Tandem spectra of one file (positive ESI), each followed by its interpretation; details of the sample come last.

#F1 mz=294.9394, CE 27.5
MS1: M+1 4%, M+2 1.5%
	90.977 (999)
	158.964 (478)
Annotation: Reads as inorganic or metal-containing ion. Confidence 0.80. It comes off at 728 s.

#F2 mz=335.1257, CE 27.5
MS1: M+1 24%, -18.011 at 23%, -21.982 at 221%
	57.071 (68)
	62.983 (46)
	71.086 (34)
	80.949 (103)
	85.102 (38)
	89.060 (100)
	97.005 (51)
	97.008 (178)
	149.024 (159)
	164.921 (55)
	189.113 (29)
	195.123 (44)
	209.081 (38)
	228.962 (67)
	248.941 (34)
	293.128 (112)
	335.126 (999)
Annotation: Ion formula C19H20NaO4+; adduct and structure open. Another ion of the same compound would help confirm this. It comes off at 729 s.

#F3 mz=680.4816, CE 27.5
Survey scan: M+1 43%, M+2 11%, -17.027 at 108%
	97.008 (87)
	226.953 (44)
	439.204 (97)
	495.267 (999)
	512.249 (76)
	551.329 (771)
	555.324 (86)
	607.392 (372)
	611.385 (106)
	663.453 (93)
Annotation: Tentatively Tris(2,4-di-tert-butylphenyl)phosphate, CC(C)(C)c1ccc(OP(=O)(Oc2ccc(C(C)(C)C)cc2C(C)(C)C)Oc2ccc(C(C)(C)C)cc2C(C)(C)C)c(C(C)(C)C)c1 (C42H63O4P, [M+NH4]+). Confidence 0.63. It comes off at 729 s.
Chance of each structure for C42H63O4P [M+NH4]+: Tris(2,4-di-tert-butylphenyl)phosphate, CC(C)(C)c1ccc(OP(=O)(Oc2ccc(C(C)(C)C)cc2C(C)(C)C)Oc2ccc(C(C)(C)C)cc2C(C)(C)C)c(C(C)(C)C)c1 (0.63); not listed (0.37)
Peak formulas, by exact mass: 439.204 C26H32O4P+; 495.267 C30H40O4P+; 551.329 C34H48O4P+; 607.392 C38H56O4P+

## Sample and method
Source: Homo sapiens
Mass spectrometer: Thermo Q Exactive Orbitrap
Strain: TERT-hWA
Material: Adipocyte spheroids
Treatment: adipogenic differentiation cocktail
Method: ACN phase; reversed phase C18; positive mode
Time: day 0
Extract: ACN phase
Data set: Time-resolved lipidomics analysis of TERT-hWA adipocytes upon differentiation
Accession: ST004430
